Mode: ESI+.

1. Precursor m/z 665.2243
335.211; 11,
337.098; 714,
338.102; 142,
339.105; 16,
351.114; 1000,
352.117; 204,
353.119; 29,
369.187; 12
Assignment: Candidate ion formulas, none certain: C35H37O13+ (score 0.24, explains 97%). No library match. Retention time: 6.4 min.

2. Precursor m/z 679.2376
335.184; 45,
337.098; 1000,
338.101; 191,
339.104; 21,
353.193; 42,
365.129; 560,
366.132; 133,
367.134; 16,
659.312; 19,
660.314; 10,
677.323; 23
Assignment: Candidate ion formulas, none certain: C36H39O13+ (score 0.12, explains 89%). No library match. Retention time: 6.6 min.

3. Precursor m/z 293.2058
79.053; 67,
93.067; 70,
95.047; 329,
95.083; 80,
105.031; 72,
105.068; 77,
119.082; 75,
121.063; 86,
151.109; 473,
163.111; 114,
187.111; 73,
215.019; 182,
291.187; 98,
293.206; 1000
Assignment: Tentative composition C16H30NaO3+. A better scan would help confirm this. Retention time: 6.3 min.
Peaks: 293.206 = precursor | 163.111 = C9H16NaO+ | 151.109 = C8H16NaO+ | 121.063 = C6H10NaO+ | 105.031 = C5H6NaO+

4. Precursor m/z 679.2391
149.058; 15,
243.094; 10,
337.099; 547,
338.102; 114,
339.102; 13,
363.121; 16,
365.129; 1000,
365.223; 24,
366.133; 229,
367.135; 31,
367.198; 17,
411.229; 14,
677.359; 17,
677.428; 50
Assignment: Candidate ion formulas, none certain: C36H39O13+ (score 0.28, explains 86%). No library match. Retention time: 6.2 min.

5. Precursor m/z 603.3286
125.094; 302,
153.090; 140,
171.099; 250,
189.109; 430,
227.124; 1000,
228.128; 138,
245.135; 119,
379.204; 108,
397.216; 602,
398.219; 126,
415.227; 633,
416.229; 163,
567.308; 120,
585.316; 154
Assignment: Tentative composition C30H49O12+. What was isolated is the M+2 isotope of that ion. Retention time: 5.8 min.

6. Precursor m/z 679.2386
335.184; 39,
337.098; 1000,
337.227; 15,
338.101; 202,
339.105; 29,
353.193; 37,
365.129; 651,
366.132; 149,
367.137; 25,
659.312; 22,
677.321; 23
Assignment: Candidate ion formulas, none certain: C36H39O13+ (score 0.20, explains 89%). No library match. Retention time: 6.6 min.

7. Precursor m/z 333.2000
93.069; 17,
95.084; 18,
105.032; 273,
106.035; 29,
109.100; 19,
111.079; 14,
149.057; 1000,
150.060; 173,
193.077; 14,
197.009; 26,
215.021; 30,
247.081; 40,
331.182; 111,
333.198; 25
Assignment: Tentative composition C18H30NaO4+. This ion alone may not settle the call. Retention time: 6.0 min.
Peaks: 149.057 = C7H10NaO2+

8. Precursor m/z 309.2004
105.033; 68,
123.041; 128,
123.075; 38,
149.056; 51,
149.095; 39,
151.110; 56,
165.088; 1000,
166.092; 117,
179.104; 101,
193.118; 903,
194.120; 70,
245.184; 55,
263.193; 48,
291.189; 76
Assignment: Candidate ion formulas, none certain: C13H29N2O6+ (score 0.17, explains 81%). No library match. Retention time: 6.4 min.

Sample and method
Organism: Homo sapiens
MS platform: maXis
Preparation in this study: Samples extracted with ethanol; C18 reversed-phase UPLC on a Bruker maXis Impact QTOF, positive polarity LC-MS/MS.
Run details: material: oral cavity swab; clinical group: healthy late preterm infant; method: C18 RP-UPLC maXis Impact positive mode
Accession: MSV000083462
